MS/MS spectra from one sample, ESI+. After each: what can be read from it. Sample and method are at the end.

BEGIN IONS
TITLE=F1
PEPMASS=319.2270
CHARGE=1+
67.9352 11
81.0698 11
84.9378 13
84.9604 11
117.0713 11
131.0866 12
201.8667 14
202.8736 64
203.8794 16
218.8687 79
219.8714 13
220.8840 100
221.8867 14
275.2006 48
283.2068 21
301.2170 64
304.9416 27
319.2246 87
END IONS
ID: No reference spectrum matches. No formula scored well. Losses from the precursor: H2O to 301.2170. Fragments with one fitting formula: 81.0698 C6H9+. The spectrum may be mixed. It comes off at 11.7 min. CE 32.

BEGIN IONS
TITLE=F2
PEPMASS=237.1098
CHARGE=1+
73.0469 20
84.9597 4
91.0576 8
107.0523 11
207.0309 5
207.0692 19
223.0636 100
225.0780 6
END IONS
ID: Likely siloxane background ion. (p = 0.95) The spectrum may be mixed. It comes off at 11.7 min. CE 32.

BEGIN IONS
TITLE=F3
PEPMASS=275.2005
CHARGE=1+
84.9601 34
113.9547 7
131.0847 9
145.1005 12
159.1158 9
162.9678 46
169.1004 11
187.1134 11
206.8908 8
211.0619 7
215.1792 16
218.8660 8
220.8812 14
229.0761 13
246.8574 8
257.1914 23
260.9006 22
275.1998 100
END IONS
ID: The ion is C18H27O2+. A better scan would help confirm this. The spectrum may be mixed. It comes off at 11.7 min. CE 32.

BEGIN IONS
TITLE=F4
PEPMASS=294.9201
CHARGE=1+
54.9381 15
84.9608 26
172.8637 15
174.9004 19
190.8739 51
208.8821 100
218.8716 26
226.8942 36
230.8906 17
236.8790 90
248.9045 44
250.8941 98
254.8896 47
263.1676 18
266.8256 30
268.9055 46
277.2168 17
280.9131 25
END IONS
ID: Likely inorganic or metal-containing ion. (p = 0.80) The spectrum may be mixed. It comes off at 11.7 min. CE 32.

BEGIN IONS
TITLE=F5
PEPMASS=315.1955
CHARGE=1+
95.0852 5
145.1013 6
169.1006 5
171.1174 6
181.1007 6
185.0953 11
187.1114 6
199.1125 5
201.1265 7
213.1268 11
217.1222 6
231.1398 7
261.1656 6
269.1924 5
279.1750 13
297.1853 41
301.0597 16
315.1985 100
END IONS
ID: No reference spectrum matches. No formula scored well. Losses from the precursor: H2O to 297.1853, 2 H2O to 279.1750. Fragments with one fitting formula: 171.1174 C13H15+, 145.1013 C11H13+, 95.0852 C7H11+. It comes off at 11.7 min. CE 32.

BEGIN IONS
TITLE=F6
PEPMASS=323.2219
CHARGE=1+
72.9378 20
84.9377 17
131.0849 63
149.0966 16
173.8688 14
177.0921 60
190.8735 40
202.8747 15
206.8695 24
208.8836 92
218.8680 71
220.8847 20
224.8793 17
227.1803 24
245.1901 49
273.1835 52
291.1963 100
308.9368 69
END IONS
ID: Best ion formula, uncertain: C19H31O4+. A better scan would help confirm this. Much of the strong signal is not assigned to this ion. The spectrum may be mixed. It comes off at 11.7 min. CE 32.

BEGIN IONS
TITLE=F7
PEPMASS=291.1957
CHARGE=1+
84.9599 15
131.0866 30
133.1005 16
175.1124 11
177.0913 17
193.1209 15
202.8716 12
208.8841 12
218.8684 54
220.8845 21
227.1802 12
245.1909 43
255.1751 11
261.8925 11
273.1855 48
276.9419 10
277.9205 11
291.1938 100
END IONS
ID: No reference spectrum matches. No formula scored well. Losses from the precursor: H2O to 273.1855, 2 H2O to 255.1751, CH2O2 to 245.1909, CH2O2 + H2O to 227.1802. It comes off at 11.7 min. CE 32.

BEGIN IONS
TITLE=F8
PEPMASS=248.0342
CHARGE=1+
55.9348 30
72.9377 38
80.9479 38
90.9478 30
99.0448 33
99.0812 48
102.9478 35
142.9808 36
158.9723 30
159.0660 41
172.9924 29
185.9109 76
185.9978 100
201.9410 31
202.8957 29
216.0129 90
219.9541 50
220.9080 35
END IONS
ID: Likely inorganic or metal-containing ion. (p = 0.80). It comes off at 11.7 min. CE 32.

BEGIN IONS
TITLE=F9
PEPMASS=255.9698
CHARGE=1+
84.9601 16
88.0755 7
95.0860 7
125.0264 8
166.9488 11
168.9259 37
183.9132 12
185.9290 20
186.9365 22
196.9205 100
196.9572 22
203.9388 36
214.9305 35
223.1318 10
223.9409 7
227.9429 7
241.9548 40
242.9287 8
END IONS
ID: Likely inorganic or metal-containing ion. (p = 0.80) The spectrum may be mixed. It comes off at 11.7 min. CE 32.

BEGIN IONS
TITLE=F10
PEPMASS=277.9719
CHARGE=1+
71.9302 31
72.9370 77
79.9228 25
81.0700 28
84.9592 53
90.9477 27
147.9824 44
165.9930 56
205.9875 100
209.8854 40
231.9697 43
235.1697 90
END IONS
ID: Likely inorganic or metal-containing ion. (p = 0.80). It comes off at 11.7 min. CE 32.

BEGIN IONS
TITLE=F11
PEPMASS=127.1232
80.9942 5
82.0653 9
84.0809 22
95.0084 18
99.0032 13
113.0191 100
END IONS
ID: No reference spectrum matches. No formula scored well. Fragments with one fitting formula: 84.0809 C5H10N+, 82.0653 C5H8N+. Possible markers: 84.0809 (lysine or pipecolate immonium). The spectrum may be mixed. It comes off at 11.7 min. CE 32.

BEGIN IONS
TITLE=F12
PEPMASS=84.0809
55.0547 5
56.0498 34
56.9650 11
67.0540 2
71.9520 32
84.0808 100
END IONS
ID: The ion is C5H10N+. A better scan would help confirm this. The spectrum may be mixed. It comes off at 11.7 min. CE 32.

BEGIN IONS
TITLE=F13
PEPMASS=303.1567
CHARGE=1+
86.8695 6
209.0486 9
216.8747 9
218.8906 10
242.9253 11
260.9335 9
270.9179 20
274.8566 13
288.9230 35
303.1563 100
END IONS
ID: Best ion formula, uncertain: C16H24NaO4+. A better scan would help confirm this. It comes off at 11.7 min. CE 32.

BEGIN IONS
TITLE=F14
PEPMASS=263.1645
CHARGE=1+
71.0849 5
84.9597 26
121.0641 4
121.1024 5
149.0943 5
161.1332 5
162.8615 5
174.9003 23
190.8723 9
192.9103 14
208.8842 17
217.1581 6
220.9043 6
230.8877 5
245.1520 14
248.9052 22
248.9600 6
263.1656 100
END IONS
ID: The ion is C16H23O3+. A better scan would help confirm this. It comes off at 11.7 min. CE 32.

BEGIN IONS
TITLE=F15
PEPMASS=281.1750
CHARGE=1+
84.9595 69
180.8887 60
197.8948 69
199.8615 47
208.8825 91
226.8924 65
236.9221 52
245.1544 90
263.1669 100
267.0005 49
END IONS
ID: Best ion formula, uncertain: C16H25O4+. The spectrum may be mixed. It comes off at 11.7 min. CE 32.

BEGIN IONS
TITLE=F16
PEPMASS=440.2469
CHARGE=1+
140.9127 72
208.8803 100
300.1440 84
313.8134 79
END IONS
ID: Best ion formula, uncertain: C23H38NO5S+. A better scan would help confirm this. Much of the strong signal is not assigned to this ion. It comes off at 11.7 min. CE 32.

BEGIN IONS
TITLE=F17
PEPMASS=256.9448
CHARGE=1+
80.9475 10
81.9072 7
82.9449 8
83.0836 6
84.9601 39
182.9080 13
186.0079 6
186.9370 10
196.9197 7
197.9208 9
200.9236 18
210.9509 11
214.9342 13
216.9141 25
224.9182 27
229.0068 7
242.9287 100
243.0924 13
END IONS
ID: Likely inorganic or metal-containing ion. (p = 0.80). It comes off at 11.7 min. CE 32.

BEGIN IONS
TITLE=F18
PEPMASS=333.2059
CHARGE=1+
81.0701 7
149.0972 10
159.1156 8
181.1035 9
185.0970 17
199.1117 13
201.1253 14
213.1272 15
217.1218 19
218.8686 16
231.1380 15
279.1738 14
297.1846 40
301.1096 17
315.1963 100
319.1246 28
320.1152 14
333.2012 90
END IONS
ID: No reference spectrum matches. Formula candidates: C20H29O4+ (51% of fragment height). The first would be C20H28O4 as [M+H]+. Assuming C20H29O4+: fragment formulas: 315.1963 C20H27O3+, 297.1846 C20H25O2+, 279.1738 C20H23O+, 231.1380 C15H19O2+, 217.1218 C14H17O2+, 213.1272 C15H17O+, 199.1117 C14H15O+, 185.0970 C13H13O+, 149.0972 C10H13O+, 81.0701 C6H9+. Losses from the precursor: H2O to 315.1963, 2 H2O to 297.1846, 3 H2O to 279.1738. It comes off at 11.7 min. CE 32.

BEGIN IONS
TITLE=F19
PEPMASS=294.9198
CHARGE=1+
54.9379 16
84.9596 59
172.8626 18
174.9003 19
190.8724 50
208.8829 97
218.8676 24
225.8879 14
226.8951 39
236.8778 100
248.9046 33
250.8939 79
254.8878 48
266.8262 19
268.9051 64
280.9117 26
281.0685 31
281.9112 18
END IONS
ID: Likely inorganic or metal-containing ion. (p = 0.80) The spectrum may be mixed. It comes off at 11.8 min. CE 32.

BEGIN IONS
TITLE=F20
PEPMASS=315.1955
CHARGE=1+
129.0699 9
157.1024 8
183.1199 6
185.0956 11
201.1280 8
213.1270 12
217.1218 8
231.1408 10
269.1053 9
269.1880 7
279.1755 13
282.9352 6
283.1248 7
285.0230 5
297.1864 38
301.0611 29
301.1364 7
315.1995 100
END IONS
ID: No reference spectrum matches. No formula scored well. Losses from the precursor: 2 H2O to 279.1755. Fragments with one fitting formula: 129.0699 C10H9+. It comes off at 11.8 min. CE 32.

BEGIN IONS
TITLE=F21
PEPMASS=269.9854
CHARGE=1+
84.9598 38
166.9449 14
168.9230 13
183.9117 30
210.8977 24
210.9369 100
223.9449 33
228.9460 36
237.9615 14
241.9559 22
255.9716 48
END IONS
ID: Likely inorganic or metal-containing ion. (p = 0.80). It comes off at 11.8 min. CE 32.

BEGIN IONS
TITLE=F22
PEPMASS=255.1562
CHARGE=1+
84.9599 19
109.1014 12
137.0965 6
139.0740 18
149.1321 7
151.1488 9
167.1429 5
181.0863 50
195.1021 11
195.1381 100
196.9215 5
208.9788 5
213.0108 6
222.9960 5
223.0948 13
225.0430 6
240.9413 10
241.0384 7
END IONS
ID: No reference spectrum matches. No formula scored well. The spectrum may be mixed. It comes off at 11.8 min. CE 32.

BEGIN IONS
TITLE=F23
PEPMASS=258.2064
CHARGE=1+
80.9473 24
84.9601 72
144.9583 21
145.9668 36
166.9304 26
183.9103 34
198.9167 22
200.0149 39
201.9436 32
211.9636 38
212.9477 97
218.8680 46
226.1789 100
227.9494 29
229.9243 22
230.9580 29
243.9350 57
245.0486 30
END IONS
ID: Best ion formula, uncertain: C14H28NO3+. Much of the strong signal is not assigned to this ion. The spectrum may be mixed. It comes off at 11.8 min. CE 32.

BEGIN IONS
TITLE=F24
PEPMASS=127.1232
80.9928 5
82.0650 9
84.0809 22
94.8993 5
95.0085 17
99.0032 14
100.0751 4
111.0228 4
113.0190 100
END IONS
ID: Best ion formula, uncertain: C7H15N2+. The call may need more than this one scan. Much of the strong signal is not assigned to this ion. The spectrum may be mixed. It comes off at 11.8 min. CE 32.

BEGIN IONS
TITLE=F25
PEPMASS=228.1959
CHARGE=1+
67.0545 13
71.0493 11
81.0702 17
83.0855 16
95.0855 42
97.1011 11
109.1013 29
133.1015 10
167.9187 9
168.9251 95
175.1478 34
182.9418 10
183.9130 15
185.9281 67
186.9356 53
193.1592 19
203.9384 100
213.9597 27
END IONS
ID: The ion is C13H26NO2+. Much of the strong signal is not assigned to this ion. The spectrum may be mixed. It comes off at 11.8 min. CE 32.

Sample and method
Source: Homo sapiens
MS platform: Thermo Q Exactive HF-X Orbitrap
Sample metadata: material: seminal plasma; birth outcome: Not-live birth; clinical group: low semen quality; seminal quality: LSQ; chromatography: Reversed phase; Acquity UPLC HSS T3 C18 (100 x 2.1mm, 1.8um)
Data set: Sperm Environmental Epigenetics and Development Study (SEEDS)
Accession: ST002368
